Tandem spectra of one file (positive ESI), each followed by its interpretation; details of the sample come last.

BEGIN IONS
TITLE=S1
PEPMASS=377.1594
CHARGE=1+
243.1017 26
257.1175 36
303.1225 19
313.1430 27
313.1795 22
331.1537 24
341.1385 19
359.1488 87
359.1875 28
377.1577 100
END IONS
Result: Unassigned. Observed at 6.8 min.

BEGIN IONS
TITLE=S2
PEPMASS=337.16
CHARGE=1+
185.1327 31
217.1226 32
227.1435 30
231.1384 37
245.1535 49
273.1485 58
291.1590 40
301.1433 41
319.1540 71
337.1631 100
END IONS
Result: Likely calcium adduct ion: CaC13H31NO4S+. Estimated probability 0.57. Observed at 6.8 min.

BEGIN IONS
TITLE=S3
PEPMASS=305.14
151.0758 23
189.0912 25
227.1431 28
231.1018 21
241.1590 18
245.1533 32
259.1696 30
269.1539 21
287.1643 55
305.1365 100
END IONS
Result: Likely calcium adduct ion: CaC14H26O3Na+. Estimated probability 0.51. Observed at 6.8 min.

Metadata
Source given for the study: environmental samples
Acquired on: Q Exactive
Sample metadata: method: C18 reverse phase, positive ESI, Q Exactive; extract: PPL solid-phase extraction, methanol elution; latitude and longitude as deposited: 34.85 N, 121.41 W; material: seawater dissolved organic matter
Data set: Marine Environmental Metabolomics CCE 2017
